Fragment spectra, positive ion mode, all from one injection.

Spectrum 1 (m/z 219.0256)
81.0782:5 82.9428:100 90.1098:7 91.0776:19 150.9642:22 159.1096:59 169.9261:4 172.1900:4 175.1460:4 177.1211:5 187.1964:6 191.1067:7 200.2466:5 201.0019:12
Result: Reads as inorganic or metal-containing ion. This scan alone may not settle the call. RT = 2.0 min

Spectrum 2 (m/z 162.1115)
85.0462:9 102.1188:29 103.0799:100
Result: Tentative composition C7H16NO3+. This scan alone may not settle the call. Much of the strong signal is not assigned to this ion. RT = 2.1 min

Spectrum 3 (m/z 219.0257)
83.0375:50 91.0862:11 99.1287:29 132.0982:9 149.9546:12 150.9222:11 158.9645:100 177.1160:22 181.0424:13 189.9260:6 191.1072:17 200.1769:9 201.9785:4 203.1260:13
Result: Reads as inorganic or metal-containing ion. This scan alone may not settle the call. RT = 1.9 min

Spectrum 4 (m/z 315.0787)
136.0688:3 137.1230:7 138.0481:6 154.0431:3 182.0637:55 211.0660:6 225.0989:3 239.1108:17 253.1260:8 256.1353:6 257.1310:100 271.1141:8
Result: Tentative composition C10H16N2NaO8+. This scan alone may not settle the call. Much of the strong signal is not assigned to this ion. RT = 1.9 min

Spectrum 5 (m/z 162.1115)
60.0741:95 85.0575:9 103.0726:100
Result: Tentative composition C7H16NO3+. This scan alone may not settle the call. Much of the strong signal is not assigned to this ion. RT = 2.0 min

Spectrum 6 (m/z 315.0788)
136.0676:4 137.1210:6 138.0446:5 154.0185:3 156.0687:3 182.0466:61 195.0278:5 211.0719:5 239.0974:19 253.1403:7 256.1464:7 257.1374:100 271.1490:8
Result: Ion formula C10H16N2NaO8+; adduct and structure open. This scan alone may not settle the call. Much of the strong signal is not assigned to this ion. RT = 2.0 min

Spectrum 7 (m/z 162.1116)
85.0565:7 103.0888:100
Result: Tentative composition C7H16NO3+. This scan alone may not settle the call. Much of the strong signal is not assigned to this ion. RT = 2.0 min

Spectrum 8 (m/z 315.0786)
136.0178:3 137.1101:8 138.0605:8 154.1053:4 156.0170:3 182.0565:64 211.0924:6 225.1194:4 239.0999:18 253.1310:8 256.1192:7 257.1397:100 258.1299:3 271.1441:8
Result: Tentative composition C10H16N2NaO8+. This scan alone may not settle the call. Much of the strong signal is not assigned to this ion. RT = 2.1 min

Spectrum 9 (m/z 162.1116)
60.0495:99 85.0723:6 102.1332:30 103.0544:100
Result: Tentative composition C7H16NO3+. This scan alone may not settle the call. Much of the strong signal is not assigned to this ion. RT = 1.9 min

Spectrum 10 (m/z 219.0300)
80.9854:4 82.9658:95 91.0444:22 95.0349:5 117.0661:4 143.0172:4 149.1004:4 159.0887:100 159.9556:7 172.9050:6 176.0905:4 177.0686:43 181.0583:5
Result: Reads as inorganic or metal-containing ion. This scan alone may not settle the call. RT = 1.9 min

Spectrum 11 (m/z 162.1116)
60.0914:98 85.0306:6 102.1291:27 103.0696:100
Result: Tentative composition C7H16NO3+. This scan alone may not settle the call. Much of the strong signal is not assigned to this ion. RT = 2.1 min

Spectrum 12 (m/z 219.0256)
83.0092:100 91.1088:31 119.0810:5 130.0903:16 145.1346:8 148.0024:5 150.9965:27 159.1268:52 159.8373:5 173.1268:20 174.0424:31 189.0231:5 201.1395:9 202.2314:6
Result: Reads as inorganic or metal-containing ion. This scan alone may not settle the call. RT = 2.1 min

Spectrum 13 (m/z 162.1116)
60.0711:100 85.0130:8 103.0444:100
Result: Tentative composition C7H16NO3+. This scan alone may not settle the call. Much of the strong signal is not assigned to this ion. RT = 1.9 min

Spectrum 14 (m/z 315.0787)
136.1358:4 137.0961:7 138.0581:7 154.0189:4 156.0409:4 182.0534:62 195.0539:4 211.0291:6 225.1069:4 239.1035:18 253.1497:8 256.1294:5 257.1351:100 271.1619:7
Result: Ion formula C10H16N2NaO8+; adduct and structure open. This scan alone may not settle the call. Much of the strong signal is not assigned to this ion. RT = 1.9 min

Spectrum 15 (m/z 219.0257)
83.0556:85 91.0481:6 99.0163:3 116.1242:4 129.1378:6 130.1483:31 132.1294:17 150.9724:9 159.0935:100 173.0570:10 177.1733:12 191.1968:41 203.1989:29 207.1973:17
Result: Reads as inorganic or metal-containing ion. This scan alone may not settle the call. RT = 1.9 min

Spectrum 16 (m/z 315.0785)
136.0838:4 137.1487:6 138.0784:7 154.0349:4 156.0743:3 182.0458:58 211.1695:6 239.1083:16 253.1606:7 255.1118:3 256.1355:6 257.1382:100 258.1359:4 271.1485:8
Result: Tentative composition C10H16N2NaO8+. This scan alone may not settle the call. Much of the strong signal is not assigned to this ion. RT = 2.1 min

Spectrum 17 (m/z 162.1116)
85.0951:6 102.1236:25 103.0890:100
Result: Tentative composition C7H16NO3+. This scan alone may not settle the call. Much of the strong signal is not assigned to this ion. RT = 1.9 min

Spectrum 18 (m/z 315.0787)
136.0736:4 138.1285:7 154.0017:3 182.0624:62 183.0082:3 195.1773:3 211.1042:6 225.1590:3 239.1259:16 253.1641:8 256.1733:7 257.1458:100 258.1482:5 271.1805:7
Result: Ion formula C10H16N2NaO8+; adduct and structure open. This scan alone may not settle the call. Much of the strong signal is not assigned to this ion. RT = 2.0 min

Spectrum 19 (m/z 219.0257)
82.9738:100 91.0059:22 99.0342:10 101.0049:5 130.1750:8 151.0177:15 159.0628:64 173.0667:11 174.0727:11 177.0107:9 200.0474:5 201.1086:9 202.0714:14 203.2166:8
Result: Reads as inorganic or metal-containing ion. This scan alone may not settle the call. RT = 2.1 min

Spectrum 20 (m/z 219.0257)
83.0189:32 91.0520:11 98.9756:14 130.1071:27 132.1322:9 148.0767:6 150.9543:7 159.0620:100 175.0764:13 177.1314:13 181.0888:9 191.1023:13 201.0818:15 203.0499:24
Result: Reads as inorganic or metal-containing ion. This scan alone may not settle the call. RT = 1.9 min

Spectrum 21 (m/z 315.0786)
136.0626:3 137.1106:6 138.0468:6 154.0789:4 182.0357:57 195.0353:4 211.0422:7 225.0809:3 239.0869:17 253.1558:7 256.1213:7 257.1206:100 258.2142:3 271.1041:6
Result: Tentative composition C10H16N2NaO8+. This scan alone may not settle the call. Much of the strong signal is not assigned to this ion. RT = 1.9 min

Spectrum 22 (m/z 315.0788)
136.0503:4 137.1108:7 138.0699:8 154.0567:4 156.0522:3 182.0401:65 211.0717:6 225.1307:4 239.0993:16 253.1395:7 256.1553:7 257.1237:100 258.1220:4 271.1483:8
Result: Tentative composition C10H16N2NaO8+. This scan alone may not settle the call. Much of the strong signal is not assigned to this ion. RT = 2.0 min

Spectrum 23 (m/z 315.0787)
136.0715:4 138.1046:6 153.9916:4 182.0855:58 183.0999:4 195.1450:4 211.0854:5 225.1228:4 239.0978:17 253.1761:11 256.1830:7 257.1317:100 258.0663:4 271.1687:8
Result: Tentative composition C10H16N2NaO8+. This scan alone may not settle the call. Much of the strong signal is not assigned to this ion. RT = 2.0 min

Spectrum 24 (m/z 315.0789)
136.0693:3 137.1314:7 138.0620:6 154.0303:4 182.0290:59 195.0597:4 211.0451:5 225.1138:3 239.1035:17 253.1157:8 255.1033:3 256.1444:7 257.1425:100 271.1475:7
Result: Tentative composition C10H16N2NaO8+. This scan alone may not settle the call. Much of the strong signal is not assigned to this ion. RT = 1.9 min

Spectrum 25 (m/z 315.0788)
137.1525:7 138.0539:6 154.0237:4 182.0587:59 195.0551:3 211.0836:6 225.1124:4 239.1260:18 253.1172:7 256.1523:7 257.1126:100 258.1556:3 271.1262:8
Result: Ion formula C10H16N2NaO8+; adduct and structure open. This scan alone may not settle the call. Much of the strong signal is not assigned to this ion. RT = 1.9 min

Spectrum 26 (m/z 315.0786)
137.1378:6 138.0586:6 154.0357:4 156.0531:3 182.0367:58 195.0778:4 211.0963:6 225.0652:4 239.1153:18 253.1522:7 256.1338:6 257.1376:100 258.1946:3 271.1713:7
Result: Tentative composition C10H16N2NaO8+. This scan alone may not settle the call. Much of the strong signal is not assigned to this ion. RT = 2.1 min

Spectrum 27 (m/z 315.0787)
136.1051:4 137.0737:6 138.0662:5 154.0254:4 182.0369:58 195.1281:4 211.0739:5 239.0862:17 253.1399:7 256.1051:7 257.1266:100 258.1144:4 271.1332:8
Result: Tentative composition C10H16N2NaO8+. This scan alone may not settle the call. Much of the strong signal is not assigned to this ion. RT = 2.0 min

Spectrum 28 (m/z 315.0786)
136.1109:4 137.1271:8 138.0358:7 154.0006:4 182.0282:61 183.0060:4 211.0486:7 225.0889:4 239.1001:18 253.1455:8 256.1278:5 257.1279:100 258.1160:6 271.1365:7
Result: Ion formula C10H16N2NaO8+; adduct and structure open. This scan alone may not settle the call. Much of the strong signal is not assigned to this ion. RT = 2.0 min

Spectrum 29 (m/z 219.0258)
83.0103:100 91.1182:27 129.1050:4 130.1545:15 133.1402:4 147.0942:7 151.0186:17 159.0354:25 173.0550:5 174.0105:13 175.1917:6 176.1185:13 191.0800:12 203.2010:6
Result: Reads as inorganic or metal-containing ion. This scan alone may not settle the call. RT = 2.0 min

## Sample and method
Organism: Homo sapiens
Mass spectrometer: LTQ Orbitrap Velos (Thermo Scientific)
Run details: material: maternal plasma
Project: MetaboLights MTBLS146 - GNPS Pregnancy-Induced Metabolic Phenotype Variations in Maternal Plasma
Keywords: Homo sapiens
